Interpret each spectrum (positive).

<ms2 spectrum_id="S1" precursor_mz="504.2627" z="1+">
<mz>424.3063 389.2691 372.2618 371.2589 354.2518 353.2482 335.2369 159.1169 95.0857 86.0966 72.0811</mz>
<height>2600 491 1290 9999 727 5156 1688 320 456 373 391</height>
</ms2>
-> Ion formula probably C24H42NO8S+. It comes off at 4.2 min.

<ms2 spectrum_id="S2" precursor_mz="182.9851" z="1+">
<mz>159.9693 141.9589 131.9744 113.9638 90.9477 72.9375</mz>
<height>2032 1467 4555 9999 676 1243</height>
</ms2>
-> Reads as inorganic or metal-containing ion. It comes off at 4.2 min.

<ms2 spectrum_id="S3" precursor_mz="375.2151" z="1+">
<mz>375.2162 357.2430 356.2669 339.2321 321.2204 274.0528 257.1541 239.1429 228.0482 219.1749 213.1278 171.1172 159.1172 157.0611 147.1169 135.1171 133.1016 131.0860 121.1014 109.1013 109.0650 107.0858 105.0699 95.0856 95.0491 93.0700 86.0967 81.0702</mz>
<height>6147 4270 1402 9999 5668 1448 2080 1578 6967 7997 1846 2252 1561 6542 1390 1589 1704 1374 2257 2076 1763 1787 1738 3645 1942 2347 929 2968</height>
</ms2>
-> Ion C20H32NaO5+, likely [M+Na]+ of C20H32O5; structure open. This scan alone may not settle the call. It comes off at 4.2 min.
Peak formulas, by exact mass: 81.0702 C6H9+ | 93.0700 C7H9+ | 95.0491 C6H7O+ | 95.0856 C7H11+ | 105.0699 C8H9+ | 107.0858 C8H11+ | 109.0650 C7H9O+ | 109.1013 C8H13+ | 121.1014 C9H13+ | 131.0860 C10H11+ | 133.1016 C10H13+ | 135.1171 C10H15+ | 147.1169 C11H15+ | 159.1172 C12H15+ | 171.1172 C13H15+ | 219.1749 C15H23O+ | 239.1429 C17H19O+ | 257.1541 C17H21O2+ | 375.2162 precursor
Chance of each structure for C20H32O5 [M+Na]+: PGI2, CCCCCC(O)C=CC1C(O)CC2OC(=CCCCC(=O)O)CC21 24% | Prostaglandin E2, CCCCCC(O)C=CC1C(O)CC(=O)C1CC=CCCCC(=O)O 6% | PGD2 (LMFA03010004), CCCCCC(O)C=CC1C(=O)CC(O)C1CC=CCCCC(=O)O 5% | Prostaglandin H2, CCCCCC(O)C=CC1C2CC(OO2)C1CC=CCCCC(=O)O 3% | other 62%
